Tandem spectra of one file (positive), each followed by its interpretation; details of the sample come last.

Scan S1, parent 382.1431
mz[106.0640]=65 C7H8N+
mz[127.0509]=46 C5H7N2O2+
mz[160.0423]=109 C6H10NO2S+
mz[178.0859]=92 C10H12NO2+
mz[200.0366]=113 C8H10NO3S+ (C9H14N2O2 lost)
mz[201.0672]=87
mz[206.0830]=81 C8H16NO3S+ (C9H8N2O2 lost)
mz[213.0657]=41 C12H9N2O2+ (C5H15NO3S lost)
mz[217.0660]=44
mz[223.1081]=292 C11H15N2O3+ (C6H9NO2S lost)
mz[224.1116]=43
mz[241.0634]=46 C10H13N2O3S+ (C7H11NO2 lost)
mz[247.0748]=84 C9H15N2O4S+ (C8H9NO lost)
mz[249.0912]=37 C9H17N2O4S+ (C8H7NO lost)
mz[259.0776]=50 C15H15O2S+ (C2H9N3O3 lost)
mz[302.0859]=37 C16H16NO3S+ (CH8N2O2 lost)
mz[320.0969]=60 C16H18NO4S+ (CH6N2O lost)
mz[333.0879]=203 C16H17N2O4S+ (CH7NO lost)
mz[334.0862]=43 C15H16N3O4S+ (C2H8O lost)
mz[365.1189]=325 C17H21N2O5S+ (NH3 lost)
mz[366.1108]=53 C16H20N3O5S+ (CH4 lost)
mz[382.1418]=1000 C17H24N3O5S+ precursor
Call: Ion C17H24N3O5S+, likely [M+H]+ of C17H23N3O5S; structure open. Likely class: Carboxylic acids and derivatives. It comes off at 2.1 min.
Chance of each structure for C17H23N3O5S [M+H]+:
- COC(=O)C(NC(=O)C(N)c1ccccc1)C1NC(C(=O)O)C(C)(C)S1 (in silico) 8%
- CC1(C)SC(CC(NC(=O)C(N)c2ccccc2)C(=O)O)NC1C(=O)O 5%
- none of these 87%

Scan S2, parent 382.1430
mz[106.0668]=87 C4H12NS+
mz[127.0507]=53 C5H7N2O2+
mz[146.0645]=48 C6H12NOS+
mz[160.0412]=75 C6H10NO2S+
mz[178.0880]=72 C7H16NO2S+
mz[187.0482]=46 C10H7N2O2+ (C7H17NO3S lost)
mz[201.0661]=123 C11H9N2O2+ (C6H15NO3S lost)
mz[206.0819]=73 C11H12NO3+ (C6H12N2O2S lost)
mz[213.0663]=34 C12H9N2O2+ (C5H15NO3S lost)
mz[216.0645]=54
mz[223.1053]=200 C11H15N2O3+ (C6H9NO2S lost)
mz[224.1125]=31
mz[232.0631]=33 C9H14NO4S+ (C8H10N2O lost)
mz[233.0904]=74 C12H13N2O3+ (C5H11NO2S lost)
mz[247.0740]=58 C9H15N2O4S+ (C8H9NO lost)
mz[249.0883]=81
mz[285.1258]=53 C13H21N2O3S+ (C4H3NO2 lost)
mz[333.0914]=138 C16H17N2O4S+ (CH7NO lost)
mz[334.0842]=35 C15H16N3O4S+ (C2H8O lost)
mz[365.1164]=180 C17H21N2O5S+ (NH3 lost)
mz[366.1233]=36
mz[382.1428]=1000 C17H24N3O5S+ precursor
Call: Ion C17H24N3O5S+, likely [M+H]+ of C17H23N3O5S; structure open. Likely class: Carboxylic acids and derivatives. It comes off at 2.1 min.
Chance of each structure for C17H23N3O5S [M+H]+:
- COC(=O)C(NC(=O)C(N)c1ccccc1)C1NC(C(=O)O)C(C)(C)S1 (in silico) 8%
- CC1(C)SC(CC(NC(=O)C(N)c2ccccc2)C(=O)O)NC1C(=O)O 5%
- none of these 87%

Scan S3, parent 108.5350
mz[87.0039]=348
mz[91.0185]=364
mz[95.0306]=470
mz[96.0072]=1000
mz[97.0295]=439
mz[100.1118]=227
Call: No confident formula. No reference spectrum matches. It comes off at 2.3 min.

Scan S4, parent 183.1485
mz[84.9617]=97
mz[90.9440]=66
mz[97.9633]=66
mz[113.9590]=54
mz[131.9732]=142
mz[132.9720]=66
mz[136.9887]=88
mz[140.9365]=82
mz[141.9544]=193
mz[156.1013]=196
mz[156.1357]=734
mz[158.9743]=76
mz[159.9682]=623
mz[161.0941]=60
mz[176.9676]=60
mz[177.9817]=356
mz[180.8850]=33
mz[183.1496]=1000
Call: Composition C10H19N2O+; not identified further. A better scan would help confirm this. Much of the strong signal is not assigned to this ion. It comes off at 2.9 min.

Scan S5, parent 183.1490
mz[97.9648]=70
mz[113.9601]=50
mz[141.9580]=52
mz[156.1384]=1000 C9H18NO+ (HCN lost)
mz[157.1403]=124
mz[159.9666]=284
mz[177.9845]=60
mz[183.1498]=999 C10H19N2O+ precursor
Call: Ion C10H19N2O+, likely [M+H]+ of C10H18N2O; structure open. A better scan would help confirm this. It comes off at 2.9 min.

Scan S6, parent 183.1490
mz[85.0628]=62
mz[113.9604]=43
mz[141.9572]=192
mz[143.9953]=45
mz[156.1382]=921 C9H18NO+ (HCN lost)
mz[157.1454]=182
mz[159.9641]=183
mz[183.1484]=1000 C10H19N2O+ precursor
Call: Ion C10H19N2O+, likely [M+H]+ of C10H18N2O; structure open. A better scan would help confirm this. It comes off at 2.9 min.

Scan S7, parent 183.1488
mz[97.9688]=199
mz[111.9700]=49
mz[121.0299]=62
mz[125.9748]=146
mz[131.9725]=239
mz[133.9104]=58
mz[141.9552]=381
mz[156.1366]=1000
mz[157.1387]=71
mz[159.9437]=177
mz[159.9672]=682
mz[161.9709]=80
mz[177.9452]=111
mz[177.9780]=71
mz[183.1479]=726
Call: Ion C10H19N2O+, likely [M+H]+ of C10H18N2O; structure open. Much of the strong signal is not assigned to this ion. It comes off at 2.9 min.

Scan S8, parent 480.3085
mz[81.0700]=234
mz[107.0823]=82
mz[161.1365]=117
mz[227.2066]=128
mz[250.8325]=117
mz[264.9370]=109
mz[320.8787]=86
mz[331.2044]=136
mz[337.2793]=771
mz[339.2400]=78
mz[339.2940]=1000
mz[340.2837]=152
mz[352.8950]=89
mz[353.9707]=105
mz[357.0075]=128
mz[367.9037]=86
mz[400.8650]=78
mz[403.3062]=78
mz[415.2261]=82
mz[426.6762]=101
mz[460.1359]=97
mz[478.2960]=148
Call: Ion formula probably C23H47NO7P+. It comes off at 6.2 min.

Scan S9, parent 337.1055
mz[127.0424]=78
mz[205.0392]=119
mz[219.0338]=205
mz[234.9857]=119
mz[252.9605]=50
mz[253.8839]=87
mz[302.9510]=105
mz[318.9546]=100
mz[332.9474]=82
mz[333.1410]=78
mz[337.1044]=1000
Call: Ion formula probably C18H18NaO5+. This ion alone may not settle the call. It comes off at 6.2 min.

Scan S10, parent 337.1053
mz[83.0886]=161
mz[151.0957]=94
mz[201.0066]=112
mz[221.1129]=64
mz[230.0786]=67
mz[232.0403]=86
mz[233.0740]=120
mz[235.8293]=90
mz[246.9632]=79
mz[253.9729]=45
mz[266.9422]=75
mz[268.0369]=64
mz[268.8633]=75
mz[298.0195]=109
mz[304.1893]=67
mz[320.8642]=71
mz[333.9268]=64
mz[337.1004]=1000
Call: Ion formula probably C18H18NaO5+. This ion alone may not settle the call. It comes off at 6.2 min.

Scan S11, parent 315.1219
mz[135.0015]=59
mz[149.0263]=137
mz[149.0579]=1000 C9H9O2+ (*CCOC(=O)c1ccccc1)
mz[150.0610]=133
mz[235.0208]=78
mz[242.0722]=85
mz[243.1059]=96
mz[251.2013]=59
mz[254.2862]=44
mz[274.9185]=67
mz[281.1227]=67
mz[282.1687]=100
mz[289.9274]=81
mz[298.9556]=59
mz[313.2183]=107
Call: [M+H]+ of C18H18O5, probably Diethylene glycol dibenzoate, O=C(OCCOCCOC(=O)c1ccccc1)c1ccccc1. A better scan would help confirm this. It comes off at 6.4 min.
Chance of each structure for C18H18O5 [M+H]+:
- Diethylene glycol dibenzoate, O=C(OCCOCCOC(=O)c1ccccc1)c1ccccc1 81%
- none of these 19%

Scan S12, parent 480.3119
mz[125.0988]=65
mz[238.9095]=63
mz[247.2115]=55
mz[262.9788]=55
mz[268.9269]=81
mz[280.8132]=63
mz[298.9717]=71
mz[320.9802]=58
mz[328.9621]=65
mz[337.2706]=164 C21H37O3+ (C2H10NO4P lost)
mz[339.2865]=1000 C21H39O3+ (C2H8NO4P lost)
mz[340.2387]=88
mz[340.2815]=154 C20H38NO3+ (C3H9O4P lost)
mz[348.9626]=55
mz[354.9133]=83
mz[381.8760]=65
mz[390.2147]=58
mz[398.6949]=83
mz[409.9156]=60
mz[428.9024]=63
mz[478.1944]=93
mz[478.3071]=93
Call: A weak lead: LPE 18:1, C23H46NO7P, [M+H]+. A better scan would help confirm this. It comes off at 7.2 min.

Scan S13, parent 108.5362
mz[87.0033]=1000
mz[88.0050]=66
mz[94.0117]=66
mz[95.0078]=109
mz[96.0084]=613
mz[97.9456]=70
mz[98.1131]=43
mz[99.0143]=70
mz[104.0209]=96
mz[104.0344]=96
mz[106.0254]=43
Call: No confident formula. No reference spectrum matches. It comes off at 7.8 min.

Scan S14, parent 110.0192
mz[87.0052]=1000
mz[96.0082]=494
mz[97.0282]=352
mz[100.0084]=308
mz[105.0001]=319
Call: Probably not a sample metabolite as such: magnesium adduct ion, MgC2H7O2Na+. A better scan would help confirm this. It comes off at 8.5 min.

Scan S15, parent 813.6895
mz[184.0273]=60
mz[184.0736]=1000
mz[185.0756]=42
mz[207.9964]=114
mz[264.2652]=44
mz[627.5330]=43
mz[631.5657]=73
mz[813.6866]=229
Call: Ion C47H94N2O6P+, likely [M+H]+ of C47H93N2O6P; structure open. Likely class: Sphingolipids. It comes off at 8.7 min.

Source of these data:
Source: Homo sapiens
MS platform: maXis
This injection: blank or medium control
This injection: extract: ethyl acetate and methanol; method: Bruker maXis Impact II, C18 reversed-phase LC-MS/MS; clinical group: cystic fibrosis; material: sputum
Dataset: Longitudinal CF Sputum Samples
